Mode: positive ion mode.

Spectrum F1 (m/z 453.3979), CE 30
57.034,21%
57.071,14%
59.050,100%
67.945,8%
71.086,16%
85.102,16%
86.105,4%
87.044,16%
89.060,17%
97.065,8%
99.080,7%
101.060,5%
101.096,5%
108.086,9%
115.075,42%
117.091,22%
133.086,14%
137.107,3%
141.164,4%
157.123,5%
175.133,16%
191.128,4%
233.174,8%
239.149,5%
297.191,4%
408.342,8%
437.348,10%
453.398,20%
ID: Small ions: 117.091 C6H13O2+, 115.075 C6H11O2+, 101.060 C5H9O2+, 99.080 C6H11O+, 97.065 C6H9O+, 89.060 C4H9O2+, 87.044 C4H7O2+, 85.102 C6H13+, 71.086 C5H11+, 59.050 C3H7O+. Often a marker: 89.060 (polyethylene glycol unit); isomers are possible. The spectrum may be mixed. It comes off at 14.3 min.

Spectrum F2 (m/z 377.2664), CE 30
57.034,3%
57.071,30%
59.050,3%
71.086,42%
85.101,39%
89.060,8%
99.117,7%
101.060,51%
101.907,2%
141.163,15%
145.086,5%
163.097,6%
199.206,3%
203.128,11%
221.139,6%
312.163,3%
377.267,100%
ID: Likely the lipid MG 18:2 (C21H38O4, [M+Na]+). This ion alone may not settle the call. Estimated probability 0.75. It comes off at 14.5 min.
Peak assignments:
377.267 = precursor
203.128 = C10H19O4+
199.206 = C13H27O+
163.097 = C7H15O4+
145.086 = C7H13O3+
141.163 = C10H21+
101.060 = C5H9O2+
99.117 = C7H15+
85.101 = C6H13+
71.086 = C5H11+
59.050 = C3H7O+
57.071 = C4H9+
57.034 = C3H5O+

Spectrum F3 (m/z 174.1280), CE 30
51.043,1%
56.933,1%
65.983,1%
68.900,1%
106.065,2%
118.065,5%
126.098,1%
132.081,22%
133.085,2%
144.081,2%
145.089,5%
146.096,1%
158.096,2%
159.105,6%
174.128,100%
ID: Likely 2,2,4-Trimethyl-1,2-dihydroquinoline, CC1=CC(C)(C)Nc2ccccc21 or a close isomer (C12H15N, [M+H]+). Estimated probability 0.72. It comes off at 14.5 min.
Candidates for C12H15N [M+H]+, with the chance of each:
2,2,4-Trimethyl-1,2-dihydroquinoline, CC1=CC(C)(C)Nc2ccccc21 (43%)
not listed (57%)
Peak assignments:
174.128 = precursor
159.105 = C11H13N+•
158.096 = C11H12N+ (loss of CH4)
146.096 = C10H12N+ (loss of C2H4)
145.089 = C10H11N+•
144.081 = C10H10N+ (loss of C2H6)
132.081 = C9H10N+ (loss of C3H6)
118.065 = C8H8N+ (loss of C4H8)
106.065 = C7H8N+ (loss of C5H8)

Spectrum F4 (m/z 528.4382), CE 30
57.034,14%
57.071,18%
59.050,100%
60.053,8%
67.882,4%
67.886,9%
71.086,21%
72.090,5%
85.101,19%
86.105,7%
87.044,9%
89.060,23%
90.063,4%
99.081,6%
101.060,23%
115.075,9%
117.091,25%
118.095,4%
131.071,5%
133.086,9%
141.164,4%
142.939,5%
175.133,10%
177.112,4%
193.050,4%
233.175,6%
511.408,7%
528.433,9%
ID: C27H60NO8+; most likely C27H56O8 as [M+NH4]+. No structure assigned. The selected precursor is its M+2 isotope peak. Estimated probability 0.75. The spectrum may be mixed. It comes off at 14.7 min.

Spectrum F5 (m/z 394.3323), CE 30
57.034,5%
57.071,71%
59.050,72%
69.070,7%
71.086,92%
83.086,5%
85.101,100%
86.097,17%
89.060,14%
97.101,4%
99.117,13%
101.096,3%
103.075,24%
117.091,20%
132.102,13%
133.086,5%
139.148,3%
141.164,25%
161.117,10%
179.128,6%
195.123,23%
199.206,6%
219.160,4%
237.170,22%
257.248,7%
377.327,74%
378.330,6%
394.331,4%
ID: Ion formula probably C24H44NO3+. Estimated probability 0.57. The spectrum may be mixed. It comes off at 14.8 min.
Peak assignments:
394.331 = precursor
257.248 = C16H33O2+
199.206 = C13H27O+
161.117 = C8H17O3+
141.164 = C10H21+
132.102 = C6H14NO2+
117.091 = C6H13O2+
103.075 = C5H11O2+
99.117 = C7H15+
97.101 = C7H13+
86.097 = C5H12N+
85.101 = C6H13+
83.086 = C6H11+
71.086 = C5H11+
69.070 = C5H9+
59.050 = C3H7O+
57.071 = C4H9+
57.034 = C3H5O+

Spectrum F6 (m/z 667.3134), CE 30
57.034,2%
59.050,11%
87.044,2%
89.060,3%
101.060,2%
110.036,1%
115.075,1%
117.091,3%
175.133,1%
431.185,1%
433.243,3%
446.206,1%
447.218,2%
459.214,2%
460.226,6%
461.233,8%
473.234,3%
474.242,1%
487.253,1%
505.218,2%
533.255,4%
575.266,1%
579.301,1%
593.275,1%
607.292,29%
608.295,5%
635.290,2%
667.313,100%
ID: Ion formula probably C38H43N4O7+. Estimated probability 0.72. It comes off at 14.8 min.
Peak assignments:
667.313 = precursor
607.292 = C36H39N4O5+ (loss of C2H4O2)
593.275 = C35H37N4O5+ (loss of C3H6O2)
575.266 = C35H35N4O4+ (loss of C3H8O3)
459.214 = C24H31N2O7+
446.206 = C26H28N3O4+
433.243 = C22H33N4O5+
175.133 = C9H19O3+
117.091 = C6H13O2+
115.075 = C6H11O2+
101.060 = C5H9O2+
87.044 = C4H7O2+
59.050 = C3H7O+
57.034 = C3H5O+

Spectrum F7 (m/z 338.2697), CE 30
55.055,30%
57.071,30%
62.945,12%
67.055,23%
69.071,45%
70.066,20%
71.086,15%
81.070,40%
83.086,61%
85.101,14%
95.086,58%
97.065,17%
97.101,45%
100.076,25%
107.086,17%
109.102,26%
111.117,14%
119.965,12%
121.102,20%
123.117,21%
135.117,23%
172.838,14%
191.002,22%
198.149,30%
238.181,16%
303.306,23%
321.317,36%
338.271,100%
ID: Candidate ion formulas, none certain: C20H36NO3+ 0.63. The first would be C20H35NO3 as [M+H]+. Assuming C20H36NO3+: assigned ions: 238.181 C14H24NO2+, 198.149 C11H20NO2+, 135.117 C10H15+, 123.117 C9H15+, 121.102 C9H13+, 111.117 C8H15+, 109.102 C8H13+, 107.086 C8H11+, 100.076 C5H10NO+, 97.101 C7H13+, 97.065 C6H9O+, 95.086 C7H11+, 85.101 C6H13+, 83.086 C6H11+, 81.070 C6H9+, 71.086 C5H11+, 70.066 C4H8N+, 69.071 C5H9+, 67.055 C5H7+, 57.071 C4H9+, 55.055 C4H7+. The spectrum may be mixed. It comes off at 14.8 min.

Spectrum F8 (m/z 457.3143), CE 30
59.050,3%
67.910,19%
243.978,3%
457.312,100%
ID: Ion formula probably C23H46NaO7+. This ion alone may not settle the call. It comes off at 14.8 min.

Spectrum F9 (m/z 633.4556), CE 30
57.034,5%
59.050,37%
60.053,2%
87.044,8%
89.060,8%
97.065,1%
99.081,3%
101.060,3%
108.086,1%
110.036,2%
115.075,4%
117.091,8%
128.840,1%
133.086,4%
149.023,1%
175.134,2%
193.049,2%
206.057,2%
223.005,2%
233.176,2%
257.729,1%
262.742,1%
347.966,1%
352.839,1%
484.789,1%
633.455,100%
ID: C32H66NaO10+; most likely C32H66O10 as [M+Na]+. No structure assigned. This ion alone may not settle the call. Estimated probability 0.88. It comes off at 14.9 min.
Peak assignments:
633.455 = precursor
193.049 = C10H9O4+
175.134 = C9H19O3+
117.091 = C6H13O2+
115.075 = C6H11O2+
101.060 = C5H9O2+
99.081 = C6H11O+
89.060 = C4H9O2+
87.044 = C4H7O2+
59.050 = C3H7O+
57.034 = C3H5O+

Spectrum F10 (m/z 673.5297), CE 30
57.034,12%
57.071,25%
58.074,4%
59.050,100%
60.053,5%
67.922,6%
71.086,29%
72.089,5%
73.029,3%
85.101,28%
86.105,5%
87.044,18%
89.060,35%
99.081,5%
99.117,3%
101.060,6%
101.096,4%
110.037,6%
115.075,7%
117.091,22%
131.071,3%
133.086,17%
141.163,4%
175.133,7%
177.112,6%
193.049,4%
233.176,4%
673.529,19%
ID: C34H74NO11+; most likely C34H70O11 as [M+NH4]+. No structure assigned. Class: Organooxygen compounds. The selected precursor is its M+1 isotope peak. Estimated probability 0.86. It comes off at 14.9 min.

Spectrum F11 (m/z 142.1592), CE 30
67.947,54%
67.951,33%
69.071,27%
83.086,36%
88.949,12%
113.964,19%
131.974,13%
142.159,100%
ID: Ion formula probably C9H20N+. It comes off at 15.1 min.

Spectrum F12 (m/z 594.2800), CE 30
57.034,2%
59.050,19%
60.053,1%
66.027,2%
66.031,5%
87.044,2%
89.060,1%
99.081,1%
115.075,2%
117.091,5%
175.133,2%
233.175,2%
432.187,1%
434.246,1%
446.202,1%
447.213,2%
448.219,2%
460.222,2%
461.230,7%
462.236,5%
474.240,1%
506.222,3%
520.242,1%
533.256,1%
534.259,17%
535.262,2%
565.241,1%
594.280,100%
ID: Neutral losses: C2H4O2 to 534.259. Small ions: 117.091 C6H13O2+, 115.075 C6H11O2+, 99.081 C6H11O+, 87.044 C4H7O2+. The spectrum may be mixed. It comes off at 15.1 min.

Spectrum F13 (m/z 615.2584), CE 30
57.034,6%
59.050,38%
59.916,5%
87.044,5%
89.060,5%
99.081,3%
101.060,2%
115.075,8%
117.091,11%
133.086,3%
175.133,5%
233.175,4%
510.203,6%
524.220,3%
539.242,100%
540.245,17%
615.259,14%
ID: Small ions: 117.091 C6H13O2+, 115.075 C6H11O2+, 87.044 C4H7O2+. The spectrum may be mixed. It comes off at 15.1 min.

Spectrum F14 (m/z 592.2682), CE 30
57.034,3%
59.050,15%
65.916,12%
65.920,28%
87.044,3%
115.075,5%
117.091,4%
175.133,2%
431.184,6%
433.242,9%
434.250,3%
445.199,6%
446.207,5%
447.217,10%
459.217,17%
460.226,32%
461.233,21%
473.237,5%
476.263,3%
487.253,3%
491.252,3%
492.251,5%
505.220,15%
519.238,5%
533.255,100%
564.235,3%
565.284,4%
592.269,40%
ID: Neutral losses: C5H8O4 to 460.226. Small ions: 115.075 C6H11O2+, 59.050 C3H7O+. It comes off at 15.1 min.

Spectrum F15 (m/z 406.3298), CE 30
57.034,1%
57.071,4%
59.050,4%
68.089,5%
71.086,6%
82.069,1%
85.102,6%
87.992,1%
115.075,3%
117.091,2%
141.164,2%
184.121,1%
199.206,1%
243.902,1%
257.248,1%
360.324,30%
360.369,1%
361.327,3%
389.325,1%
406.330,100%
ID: Candidate ion formulas, none certain: C23H45NNaO3+ 0.13. Neutral losses: CH2O2 to 360.324. Small ions: 141.164 C10H21+, 117.091 C6H13O2+, 115.075 C6H11O2+, 85.102 C6H13+. It comes off at 15.3 min.

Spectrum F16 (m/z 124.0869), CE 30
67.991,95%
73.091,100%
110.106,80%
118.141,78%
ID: Ion formula probably C6H10N3+. Much of the strong signal is not assigned to this ion. The spectrum may be mixed. It comes off at 17.1 min.

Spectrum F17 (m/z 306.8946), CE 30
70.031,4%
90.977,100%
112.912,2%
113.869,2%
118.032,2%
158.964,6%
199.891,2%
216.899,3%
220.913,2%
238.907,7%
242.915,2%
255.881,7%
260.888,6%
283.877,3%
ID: Likely inorganic or metal-containing ion. Estimated probability 0.80. It comes off at 18.1 min.

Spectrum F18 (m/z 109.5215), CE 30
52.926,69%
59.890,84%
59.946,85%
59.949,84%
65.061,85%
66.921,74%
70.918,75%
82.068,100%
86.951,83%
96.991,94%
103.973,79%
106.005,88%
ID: Likely inorganic or metal-containing ion. Estimated probability 0.65. The spectrum may be mixed. It comes off at 18.1 min.

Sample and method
Instrument: Thermo Scientific Q Exactive Plus
Accession: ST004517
